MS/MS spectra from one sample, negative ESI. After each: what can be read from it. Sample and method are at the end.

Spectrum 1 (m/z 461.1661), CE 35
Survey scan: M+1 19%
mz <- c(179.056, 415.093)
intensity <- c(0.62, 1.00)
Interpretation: Best ion formula, uncertain: C20H29O12-. A better scan would help confirm this. Much of the strong signal is not assigned to this ion. It comes off at 2133 s.

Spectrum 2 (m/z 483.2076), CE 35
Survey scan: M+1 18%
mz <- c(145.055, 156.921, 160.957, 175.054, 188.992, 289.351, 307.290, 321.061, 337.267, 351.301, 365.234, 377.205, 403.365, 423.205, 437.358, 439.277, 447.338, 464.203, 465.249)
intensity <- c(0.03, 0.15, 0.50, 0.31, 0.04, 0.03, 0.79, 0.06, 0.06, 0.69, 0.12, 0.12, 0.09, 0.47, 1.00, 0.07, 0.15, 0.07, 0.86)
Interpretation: The ion is C20H35O13-. A better scan would help confirm this. Much of the strong signal is not assigned to this ion. It comes off at 2142 s.

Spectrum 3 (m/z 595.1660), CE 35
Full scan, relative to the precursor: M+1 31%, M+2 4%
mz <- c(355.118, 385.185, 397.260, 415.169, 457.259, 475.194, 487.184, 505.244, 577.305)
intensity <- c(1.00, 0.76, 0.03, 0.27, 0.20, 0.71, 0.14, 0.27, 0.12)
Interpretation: Best ion formula, uncertain: C27H31O15-. It comes off at 2109 s.

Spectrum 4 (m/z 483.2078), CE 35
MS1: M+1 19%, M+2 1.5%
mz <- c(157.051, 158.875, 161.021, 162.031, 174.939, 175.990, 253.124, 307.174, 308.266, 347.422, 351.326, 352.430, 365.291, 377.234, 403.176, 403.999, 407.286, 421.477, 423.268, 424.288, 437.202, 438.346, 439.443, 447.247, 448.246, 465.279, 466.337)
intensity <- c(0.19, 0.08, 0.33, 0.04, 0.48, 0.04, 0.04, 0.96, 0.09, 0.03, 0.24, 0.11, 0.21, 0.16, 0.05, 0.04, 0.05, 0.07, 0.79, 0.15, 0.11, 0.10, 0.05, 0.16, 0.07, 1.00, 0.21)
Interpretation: The ion is C20H35O13-. A better scan would help confirm this. Much of the strong signal is not assigned to this ion. It comes off at 2115 s.

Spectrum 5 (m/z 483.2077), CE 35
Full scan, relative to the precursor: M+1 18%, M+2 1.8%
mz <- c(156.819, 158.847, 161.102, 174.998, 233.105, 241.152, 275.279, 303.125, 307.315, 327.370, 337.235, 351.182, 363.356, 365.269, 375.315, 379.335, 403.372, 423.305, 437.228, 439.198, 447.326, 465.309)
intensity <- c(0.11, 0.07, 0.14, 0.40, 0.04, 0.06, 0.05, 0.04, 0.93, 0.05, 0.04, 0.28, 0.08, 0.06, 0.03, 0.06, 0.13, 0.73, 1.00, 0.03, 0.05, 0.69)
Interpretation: The ion is C20H35O13-. A better scan would help confirm this. Much of the strong signal is not assigned to this ion. It comes off at 2140 s.

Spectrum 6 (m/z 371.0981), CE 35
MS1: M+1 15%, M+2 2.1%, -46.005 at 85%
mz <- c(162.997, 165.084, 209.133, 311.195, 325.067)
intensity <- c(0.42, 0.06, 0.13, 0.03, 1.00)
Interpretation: Best ion formula, uncertain: C16H19O10-. A better scan would help confirm this. Much of the strong signal is not assigned to this ion. It comes off at 2147 s.

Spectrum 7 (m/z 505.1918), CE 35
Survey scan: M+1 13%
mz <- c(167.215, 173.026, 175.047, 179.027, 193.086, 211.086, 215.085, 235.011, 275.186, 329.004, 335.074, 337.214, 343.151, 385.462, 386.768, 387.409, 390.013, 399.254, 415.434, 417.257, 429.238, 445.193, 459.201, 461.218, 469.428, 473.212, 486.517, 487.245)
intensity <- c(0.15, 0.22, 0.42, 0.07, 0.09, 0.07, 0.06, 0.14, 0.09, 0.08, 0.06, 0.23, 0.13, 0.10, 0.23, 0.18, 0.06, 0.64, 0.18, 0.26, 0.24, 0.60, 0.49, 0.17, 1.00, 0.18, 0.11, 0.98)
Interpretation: Best ion formula, uncertain: C20H34NaO13-. Another ion of the same compound would help confirm this. Much of the strong signal is not assigned to this ion. It comes off at 2115 s.

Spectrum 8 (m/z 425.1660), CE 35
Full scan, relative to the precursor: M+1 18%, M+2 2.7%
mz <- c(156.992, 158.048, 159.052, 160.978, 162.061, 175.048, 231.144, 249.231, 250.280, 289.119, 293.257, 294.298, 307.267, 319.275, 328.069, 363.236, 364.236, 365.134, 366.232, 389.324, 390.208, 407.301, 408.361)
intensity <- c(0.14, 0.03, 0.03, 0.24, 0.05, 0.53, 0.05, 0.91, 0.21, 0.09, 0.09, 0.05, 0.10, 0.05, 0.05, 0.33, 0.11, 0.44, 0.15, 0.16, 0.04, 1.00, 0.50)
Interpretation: The ion is C17H29O12-. A better scan would help confirm this. Much of the strong signal is not assigned to this ion. It comes off at 2113 s.

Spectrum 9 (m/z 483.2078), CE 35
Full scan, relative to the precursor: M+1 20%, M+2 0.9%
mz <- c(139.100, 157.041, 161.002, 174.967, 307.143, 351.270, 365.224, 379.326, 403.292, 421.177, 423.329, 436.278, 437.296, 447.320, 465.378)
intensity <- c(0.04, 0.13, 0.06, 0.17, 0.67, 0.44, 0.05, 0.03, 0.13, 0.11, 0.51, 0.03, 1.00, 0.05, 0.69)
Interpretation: The ion is C20H35O13-. A better scan would help confirm this. Much of the strong signal is not assigned to this ion. It comes off at 2138 s.

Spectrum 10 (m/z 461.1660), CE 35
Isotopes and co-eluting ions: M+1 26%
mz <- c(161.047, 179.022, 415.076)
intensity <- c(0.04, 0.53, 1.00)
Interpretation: Best ion formula, uncertain: C20H29O12-. A better scan would help confirm this. Much of the strong signal is not assigned to this ion. It comes off at 2135 s.

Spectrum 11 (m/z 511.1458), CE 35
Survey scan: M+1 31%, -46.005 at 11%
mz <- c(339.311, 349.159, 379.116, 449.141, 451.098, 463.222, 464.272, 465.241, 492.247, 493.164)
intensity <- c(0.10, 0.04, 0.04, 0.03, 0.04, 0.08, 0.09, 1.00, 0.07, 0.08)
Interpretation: Best ion formula, uncertain: C23H27O13-. Much of the strong signal is not assigned to this ion. It comes off at 2117 s.

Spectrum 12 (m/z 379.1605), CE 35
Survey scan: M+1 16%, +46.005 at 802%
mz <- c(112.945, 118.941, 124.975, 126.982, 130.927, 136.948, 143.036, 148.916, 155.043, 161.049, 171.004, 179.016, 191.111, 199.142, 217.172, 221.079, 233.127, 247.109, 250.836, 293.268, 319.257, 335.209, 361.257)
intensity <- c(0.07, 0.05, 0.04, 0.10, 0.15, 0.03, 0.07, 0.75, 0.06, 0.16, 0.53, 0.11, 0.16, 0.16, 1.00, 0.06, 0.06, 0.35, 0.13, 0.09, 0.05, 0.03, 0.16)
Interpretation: Best ion formula, uncertain: C16H27O10-. A better scan would help confirm this. Much of the strong signal is not assigned to this ion. It comes off at 2121 s.

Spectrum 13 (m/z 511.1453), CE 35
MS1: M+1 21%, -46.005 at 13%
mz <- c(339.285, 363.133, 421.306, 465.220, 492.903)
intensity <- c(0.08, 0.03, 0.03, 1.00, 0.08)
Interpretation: Best ion formula, uncertain: C23H27O13-. Much of the strong signal is not assigned to this ion. It comes off at 2118 s.

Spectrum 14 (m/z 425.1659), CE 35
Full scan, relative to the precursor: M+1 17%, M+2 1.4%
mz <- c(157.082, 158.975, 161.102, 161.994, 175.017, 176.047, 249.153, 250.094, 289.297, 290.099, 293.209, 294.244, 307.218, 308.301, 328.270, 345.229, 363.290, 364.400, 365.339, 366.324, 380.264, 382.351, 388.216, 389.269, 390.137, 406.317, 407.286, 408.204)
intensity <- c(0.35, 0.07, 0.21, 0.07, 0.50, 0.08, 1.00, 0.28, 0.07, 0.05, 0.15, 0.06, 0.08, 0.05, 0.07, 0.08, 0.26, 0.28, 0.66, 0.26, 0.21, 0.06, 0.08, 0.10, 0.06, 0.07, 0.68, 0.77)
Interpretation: The ion is C17H29O12-. A better scan would help confirm this. Much of the strong signal is not assigned to this ion. It comes off at 2115 s.

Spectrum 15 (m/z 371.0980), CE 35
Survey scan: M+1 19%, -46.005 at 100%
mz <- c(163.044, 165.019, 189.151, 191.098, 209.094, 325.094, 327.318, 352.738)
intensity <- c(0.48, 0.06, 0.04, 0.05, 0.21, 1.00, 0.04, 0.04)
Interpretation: Best ion formula, uncertain: C16H19O10-. It comes off at 2145 s.
Peak formulas, by exact mass: m/z 165.019 C8H5O4-; m/z 325.094 C15H17O8- (CH2O2 lost)

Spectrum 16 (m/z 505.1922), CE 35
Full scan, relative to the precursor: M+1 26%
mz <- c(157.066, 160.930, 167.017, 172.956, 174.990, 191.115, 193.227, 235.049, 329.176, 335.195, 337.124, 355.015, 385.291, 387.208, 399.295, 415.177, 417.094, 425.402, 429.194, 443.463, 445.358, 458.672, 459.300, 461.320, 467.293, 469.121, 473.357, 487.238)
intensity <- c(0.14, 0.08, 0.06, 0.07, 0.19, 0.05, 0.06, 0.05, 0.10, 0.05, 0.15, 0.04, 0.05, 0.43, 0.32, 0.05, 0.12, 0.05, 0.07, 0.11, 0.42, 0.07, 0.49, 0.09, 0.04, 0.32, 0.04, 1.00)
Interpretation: Best ion formula, uncertain: C22H33O13-. Much of the strong signal is not assigned to this ion. It comes off at 2122 s.

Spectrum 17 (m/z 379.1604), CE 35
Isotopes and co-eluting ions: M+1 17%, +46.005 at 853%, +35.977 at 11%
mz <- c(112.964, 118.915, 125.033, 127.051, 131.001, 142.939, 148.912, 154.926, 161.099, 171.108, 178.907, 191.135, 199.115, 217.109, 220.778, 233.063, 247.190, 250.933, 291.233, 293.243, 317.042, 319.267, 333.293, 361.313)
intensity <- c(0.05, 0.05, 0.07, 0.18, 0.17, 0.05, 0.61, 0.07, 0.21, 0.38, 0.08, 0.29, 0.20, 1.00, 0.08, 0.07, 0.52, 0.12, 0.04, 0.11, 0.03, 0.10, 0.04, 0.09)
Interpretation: Best ion formula, uncertain: C16H27O10-. Much of the strong signal is not assigned to this ion. It comes off at 2121 s.

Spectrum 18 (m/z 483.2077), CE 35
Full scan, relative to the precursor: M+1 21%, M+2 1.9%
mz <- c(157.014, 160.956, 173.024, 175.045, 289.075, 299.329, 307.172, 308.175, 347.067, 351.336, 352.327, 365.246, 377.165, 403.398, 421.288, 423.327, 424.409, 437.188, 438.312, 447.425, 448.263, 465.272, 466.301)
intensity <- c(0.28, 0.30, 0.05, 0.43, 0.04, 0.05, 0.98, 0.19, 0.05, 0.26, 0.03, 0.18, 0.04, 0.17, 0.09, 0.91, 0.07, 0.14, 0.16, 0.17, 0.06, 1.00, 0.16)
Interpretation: Best ion formula, uncertain: C20H35O13-. Much of the strong signal is not assigned to this ion. It comes off at 2119 s.

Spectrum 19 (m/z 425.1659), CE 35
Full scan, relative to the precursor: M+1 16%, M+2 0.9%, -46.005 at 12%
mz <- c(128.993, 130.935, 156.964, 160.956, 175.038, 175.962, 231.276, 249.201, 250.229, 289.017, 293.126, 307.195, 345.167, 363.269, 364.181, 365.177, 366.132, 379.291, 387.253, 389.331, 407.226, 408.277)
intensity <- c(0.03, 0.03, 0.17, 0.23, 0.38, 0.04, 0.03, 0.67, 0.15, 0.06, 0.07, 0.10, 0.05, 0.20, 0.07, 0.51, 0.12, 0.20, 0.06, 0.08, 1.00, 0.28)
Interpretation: Best ion formula, uncertain: C17H29O12-. A better scan would help confirm this. Much of the strong signal is not assigned to this ion. It comes off at 2120 s.

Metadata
Listed for the study as a whole: Petroselinum crispum, blank sample
Instrument: LTQ-FT (Thermo Fisher Scientific)
Run details: tissue: shoot; cultivar: Paramount; treatment: cultivation shelf grown
Study: LC-MS analysis of parsley
